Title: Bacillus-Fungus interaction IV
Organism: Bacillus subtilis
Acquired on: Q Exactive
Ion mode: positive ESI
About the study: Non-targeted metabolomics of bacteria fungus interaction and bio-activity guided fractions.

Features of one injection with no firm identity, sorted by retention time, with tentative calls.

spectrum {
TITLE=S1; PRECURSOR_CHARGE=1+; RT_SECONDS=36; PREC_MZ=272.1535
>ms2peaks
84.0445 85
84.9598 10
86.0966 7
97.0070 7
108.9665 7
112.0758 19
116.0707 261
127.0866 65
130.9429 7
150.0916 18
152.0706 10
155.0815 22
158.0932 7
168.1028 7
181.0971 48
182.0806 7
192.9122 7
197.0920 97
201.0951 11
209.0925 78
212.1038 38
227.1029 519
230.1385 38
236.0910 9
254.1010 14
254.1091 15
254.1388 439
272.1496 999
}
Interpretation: Small ions: 127.0866 C6H11N2O+, 84.0445 C4H6NO+.

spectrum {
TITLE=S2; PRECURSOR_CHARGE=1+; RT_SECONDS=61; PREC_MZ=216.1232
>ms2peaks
84.0446 125 [C4H6NO+]
86.0604 17
100.0761 19
107.9016 14
114.0550 229 [C5H8NO2+]
130.0499 142 [C5H8NO3+ loss of C5H10O]
142.0501 431 [C6H8NO3+ loss of C4H10O]
153.0549 70 [C8H9O3+ loss of C2H9NO]
155.9066 15
157.0264 58
170.0819 21
171.0653 999 [C8H11O4+ loss of C2H7N]
198.1126 276 [C10H16NO3+ loss of H2O]
216.1233 145 [C10H18NO4+ (precursor)]
}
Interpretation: C10H18NO4+; most likely C10H17NO4 as [M+H]+. No structure assigned.

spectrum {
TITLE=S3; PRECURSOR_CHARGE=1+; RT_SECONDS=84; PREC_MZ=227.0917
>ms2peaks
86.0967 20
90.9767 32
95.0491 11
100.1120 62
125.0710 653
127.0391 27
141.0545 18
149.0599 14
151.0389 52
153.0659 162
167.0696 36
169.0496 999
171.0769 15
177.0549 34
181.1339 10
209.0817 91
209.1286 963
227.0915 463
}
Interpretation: Best ion formula, uncertain: C11H15O5+. Some main peaks are unassigned, so the spectrum may be mixed.

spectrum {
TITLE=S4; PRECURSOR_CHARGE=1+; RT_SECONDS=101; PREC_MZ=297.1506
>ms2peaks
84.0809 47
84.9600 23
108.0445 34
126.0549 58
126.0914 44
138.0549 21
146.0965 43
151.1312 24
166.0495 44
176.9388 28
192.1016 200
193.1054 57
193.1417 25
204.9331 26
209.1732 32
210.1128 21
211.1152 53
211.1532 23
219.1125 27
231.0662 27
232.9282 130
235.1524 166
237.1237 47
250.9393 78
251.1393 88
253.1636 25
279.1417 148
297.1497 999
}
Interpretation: Small ions: 84.0809 C5H10N+.

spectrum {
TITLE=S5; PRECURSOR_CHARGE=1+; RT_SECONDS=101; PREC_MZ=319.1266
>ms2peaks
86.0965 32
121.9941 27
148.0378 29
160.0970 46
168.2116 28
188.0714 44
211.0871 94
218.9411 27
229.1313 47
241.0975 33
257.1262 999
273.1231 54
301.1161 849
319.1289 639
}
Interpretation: Precursor loses H2O to 301.1161. Tentative formulas, best first: C14H20N2NaO5+ (score 0.62, explains 78%). The first would be C14H20N2O5 as [M+Na]+. Assuming C14H20N2NaO5+: fragments: 301.1161 C14H18N2NaO4+, 257.1262 C13H18N2NaO2+, 229.1313 C12H18N2NaO+, 211.0871 C13H11N2O+, 188.0714 C11H10NO2+, 160.0970 C7H14NO3+.

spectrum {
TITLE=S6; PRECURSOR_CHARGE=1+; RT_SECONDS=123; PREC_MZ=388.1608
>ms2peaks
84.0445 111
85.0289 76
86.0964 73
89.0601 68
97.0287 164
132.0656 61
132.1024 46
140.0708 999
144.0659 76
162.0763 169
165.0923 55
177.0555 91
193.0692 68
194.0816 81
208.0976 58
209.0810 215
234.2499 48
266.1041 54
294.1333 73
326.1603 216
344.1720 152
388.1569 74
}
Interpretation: Precursor loses CO2 to 344.1720. Tentative formulas, best first: C17H26NO9+ (score 0.88, explains 86%). Assuming C17H26NO9+: fragment formulas: 344.1720 C16H26NO7+, 326.1603 C16H24NO6+, 294.1333 C15H20NO5+, 209.0810 C11H13O4+, 208.0976 C11H14NO3+, 194.0816 C10H12NO3+, 177.0555 C10H9O3+, 162.0763 C6H12NO4+, 97.0287 C5H5O2+, 89.0601 C4H9O2+, 85.0289 C4H5O2+.

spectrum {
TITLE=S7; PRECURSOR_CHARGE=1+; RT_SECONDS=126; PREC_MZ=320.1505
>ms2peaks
110.0500 29
112.0758 167 [C6H10NO+]
125.0235 212 [C6H5O3+]
167.0342 605 [C8H7O4+]
175.1816 35
205.0868 96 [C12H13O3+]
223.0969 582 [C12H15O4+ loss of C5H7NO]
259.1216 133 [C15H17NO3+•]
260.1283 211 [C15H18NO3+ loss of C2H4O2]
274.1444 41 [C16H20NO3+ loss of CH2O2]
302.1389 353 [C17H20NO4+ loss of H2O]
320.1493 999 [C17H22NO5+ (precursor)]
}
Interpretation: C17H22NO5+; most likely C17H21NO5 as [M+H]+. No structure assigned.

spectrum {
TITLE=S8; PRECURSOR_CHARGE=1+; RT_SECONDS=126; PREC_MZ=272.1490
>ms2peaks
86.0966 117 [C5H12N+]
91.9053 64
129.1034 62
151.0753 73 [C9H11O2+]
165.0547 90
166.1230 69 [C10H16NO+]
183.0656 737 [C9H11O4+ loss of C4H11NO]
209.0800 74
227.0920 999 [C11H15O5+ loss of C2H7N]
244.0951 64
}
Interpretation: Best ion formula, uncertain: C13H22NO5+.

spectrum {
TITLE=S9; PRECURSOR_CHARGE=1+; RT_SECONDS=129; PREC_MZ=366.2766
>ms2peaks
84.0810 50 [C5H10N+]
95.9865 28
116.0708 27
138.0919 49 [C8H12NO+]
140.0685 62
142.1236 40 [C8H16NO+]
148.0759 30
152.1070 32
156.1014 28
166.0866 54 [C9H12NO2+]
193.1340 65 [C11H17N2O+]
194.1180 278 [C11H16NO2+]
211.1442 83 [C11H19N2O2+]
221.1181 60 [C13H17O3+]
221.1649 33
222.1506 27
246.1964 117 [C15H24N3+]
250.1803 147 [C15H24NO2+]
267.8718 27
278.1755 999 [C16H24NO3+ loss of C4H12N2]
280.1908 84 [C16H26NO3+ loss of C4H10N2]
295.2015 198 [C16H27N2O3+ loss of C4H9N]
320.1337 53
321.2527 45 [C19H33N2O2+ loss of CH3NO]
348.2629 107
349.2122 49
349.2495 445 [C20H33N2O3+ loss of NH3]
366.2759 729 [C20H36N3O3+ (precursor)]
}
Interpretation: Best ion formula, uncertain: C20H36N3O3+.

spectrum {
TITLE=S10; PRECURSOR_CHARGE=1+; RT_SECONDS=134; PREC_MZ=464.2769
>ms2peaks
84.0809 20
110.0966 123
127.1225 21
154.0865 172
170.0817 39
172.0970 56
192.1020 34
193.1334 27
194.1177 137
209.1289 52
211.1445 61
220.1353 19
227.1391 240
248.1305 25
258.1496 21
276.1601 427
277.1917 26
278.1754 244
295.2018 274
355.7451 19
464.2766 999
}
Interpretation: Small ions: 172.0970 C8H14NO3+, 170.0817 C8H12NO3+, 154.0865 C8H12NO2+, 110.0966 C7H12N+.

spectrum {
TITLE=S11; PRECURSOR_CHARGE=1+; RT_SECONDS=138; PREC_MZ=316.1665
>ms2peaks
82.0653 158 [C5H8N+]
86.0967 105 [C5H12N+]
96.0807 215 [C6H10N+]
106.9647 57
125.0718 60 [C6H9N2O+]
134.0968 120 [C9H12N+]
144.0815 173 [C10H10N+]
146.0967 222 [C10H12N+]
148.1125 124 [C10H14N+]
149.0596 138 [C9H9O2+]
150.0636 128
159.1207 62
174.0909 71 [C11H12NO+]
179.0818 181 [C9H11N2O2+]
179.1181 999 [C10H15N2O+]
191.1185 64 [C11H15N2O+]
202.0489 72
202.0864 195 [C12H12NO2+]
207.1131 578 [C11H15N2O2+]
220.0588 122
229.0977 204 [C13H13N2O2+ loss of C4H9NO]
240.1008 72
243.1501 180 [C15H19N2O+ loss of C2H3NO2]
270.1110 165
270.1553 79
288.1708 751 [C16H22N3O2+ loss of CO]
298.1545 382 [C17H20N3O2+ loss of H2O]
316.1634 160 [C17H22N3O3+ (precursor)]
}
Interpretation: C17H22N3O3+; most likely C17H21N3O3 as [M+H]+. No structure assigned.

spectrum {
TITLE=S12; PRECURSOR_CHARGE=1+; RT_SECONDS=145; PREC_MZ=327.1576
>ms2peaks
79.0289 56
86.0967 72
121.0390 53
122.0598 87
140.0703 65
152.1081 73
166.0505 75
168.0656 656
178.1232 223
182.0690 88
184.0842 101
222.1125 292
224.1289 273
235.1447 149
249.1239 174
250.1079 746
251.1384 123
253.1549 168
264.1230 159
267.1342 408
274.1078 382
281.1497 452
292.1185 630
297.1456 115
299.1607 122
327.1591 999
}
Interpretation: Small ions: 86.0967 C5H12N+, 79.0289 C4H3N2+.

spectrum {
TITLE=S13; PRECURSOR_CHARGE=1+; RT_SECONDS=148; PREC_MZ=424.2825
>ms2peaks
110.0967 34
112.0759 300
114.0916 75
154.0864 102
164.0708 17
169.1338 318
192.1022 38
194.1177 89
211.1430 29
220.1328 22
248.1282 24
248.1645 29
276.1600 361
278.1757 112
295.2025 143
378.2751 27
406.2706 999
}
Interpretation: Tentative formulas, best first: C22H38N3O5+ (score 0.68, explains 97%). The first would be C22H37N3O5 as [M+H]+. Assuming C22H38N3O5+: fragments: 406.2706 C22H36N3O4+, 295.2025 C16H27N2O3+, 278.1757 C16H24NO3+, 276.1600 C16H22NO3+, 194.1177 C11H16NO2+, 169.1338 C9H17N2O+, 154.0864 C8H12NO2+, 114.0916 C6H12NO+, 112.0759 C6H10NO+.

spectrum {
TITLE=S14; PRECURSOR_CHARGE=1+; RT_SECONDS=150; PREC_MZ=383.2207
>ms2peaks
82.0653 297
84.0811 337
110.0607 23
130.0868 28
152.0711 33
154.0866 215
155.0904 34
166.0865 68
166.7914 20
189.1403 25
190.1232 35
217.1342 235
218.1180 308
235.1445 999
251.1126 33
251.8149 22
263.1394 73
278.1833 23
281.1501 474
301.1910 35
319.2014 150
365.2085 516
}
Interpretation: Small ions: 154.0866 C8H12NO2+, 84.0811 C5H10N+, 82.0653 C5H8N+.

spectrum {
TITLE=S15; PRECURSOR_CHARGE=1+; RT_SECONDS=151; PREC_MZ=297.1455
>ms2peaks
84.9601 18
86.0966 17
87.0442 24
94.0654 19
98.0966 42 [C6H12N+]
104.0707 204 [C4H10NO2+]
108.0446 35
120.0446 38
124.0394 46 [C6H6NO2+]
136.0400 26
148.0397 175 [C8H6NO2+]
149.0351 90 [C7H5N2O2+]
149.0714 95 [C8H9N2O+]
150.0552 17
165.0660 131 [C8H9N2O2+]
176.9387 20
177.0659 72 [C9H9N2O2+]
186.9232 14
204.9335 32
205.1340 506 [C12H17N2O+ loss of C2H4O4]
232.9282 133
233.1289 999 [C13H17N2O2+ loss of CH2O2 + H2O]
250.9394 93
251.1389 23
252.0979 23
261.1239 47 [C14H17N2O3+ loss of 2 H2O]
271.0772 14
279.1345 173 [C14H19N2O4+ loss of H2O]
}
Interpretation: Best ion formula, uncertain: C14H21N2O5+. Another ion of the same compound would help confirm this.

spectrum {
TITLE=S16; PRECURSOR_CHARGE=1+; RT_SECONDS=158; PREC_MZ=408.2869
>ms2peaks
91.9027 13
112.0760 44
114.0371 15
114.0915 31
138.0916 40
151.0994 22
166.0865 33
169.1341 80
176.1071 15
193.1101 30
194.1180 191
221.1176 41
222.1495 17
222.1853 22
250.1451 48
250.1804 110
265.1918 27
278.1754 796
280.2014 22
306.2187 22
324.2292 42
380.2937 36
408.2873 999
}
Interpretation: Small ions: 169.1341 C9H17N2O+, 138.0916 C8H12NO+, 112.0760 C6H10NO+. Tentative formulas, best first: C22H38N3O4+ (score 0.12, explains 96%).

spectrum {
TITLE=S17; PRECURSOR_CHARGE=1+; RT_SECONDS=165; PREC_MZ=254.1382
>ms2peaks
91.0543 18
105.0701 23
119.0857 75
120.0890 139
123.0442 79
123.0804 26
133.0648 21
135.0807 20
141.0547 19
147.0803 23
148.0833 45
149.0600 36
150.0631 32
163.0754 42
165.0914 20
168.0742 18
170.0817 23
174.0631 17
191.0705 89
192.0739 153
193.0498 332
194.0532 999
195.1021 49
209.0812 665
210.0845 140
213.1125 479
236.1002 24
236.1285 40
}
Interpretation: Composition C13H20NO4+; not identified further. This scan alone may not settle the call. Some main peaks are unassigned, so the spectrum may be mixed.

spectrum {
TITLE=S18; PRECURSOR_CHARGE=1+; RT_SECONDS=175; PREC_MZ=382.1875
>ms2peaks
83.0494 119 [C5H7O+]
85.0650 74 [C5H9O+]
100.0757 46 [C5H10NO+]
124.0755 43 [C7H10NO+]
125.0600 55 [C7H9O2+]
140.0682 139
147.1175 49 [C11H15+]
153.0548 51 [C8H9O3+]
166.0861 41 [C9H12NO2+]
175.1124 35
178.1224 34
185.1539 55 [C11H21O2+]
190.1225 111 [C12H16NO+]
194.1178 48 [C11H16NO2+]
206.1176 124 [C12H16NO2+]
218.1177 59 [C13H16NO2+]
234.1125 131 [C13H16NO3+]
236.1286 95 [C13H18NO3+]
252.1228 38
256.1685 38
280.1182 663 [C14H18NO5+]
284.1646 36
298.1297 179 [C14H20NO6+ loss of C5H8O]
302.1760 56 [C18H24NO3+ loss of CH4O4]
318.1715 106 [C18H24NO4+ loss of CH2O2 + H2O]
320.1877 103
346.1689 115
364.1759 999 [C19H26NO6+ loss of H2O]
}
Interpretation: C19H28NO7+; most likely C19H27NO7 as [M+H]+. No structure assigned.

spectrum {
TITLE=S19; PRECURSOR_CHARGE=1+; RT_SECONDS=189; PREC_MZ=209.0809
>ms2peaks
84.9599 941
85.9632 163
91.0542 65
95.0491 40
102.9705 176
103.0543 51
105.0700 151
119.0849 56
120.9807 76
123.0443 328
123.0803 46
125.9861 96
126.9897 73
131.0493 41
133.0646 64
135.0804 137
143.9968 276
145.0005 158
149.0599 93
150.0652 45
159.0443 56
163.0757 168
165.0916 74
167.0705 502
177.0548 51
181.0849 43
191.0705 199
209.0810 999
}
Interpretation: Composition C11H13O4+; not identified further.
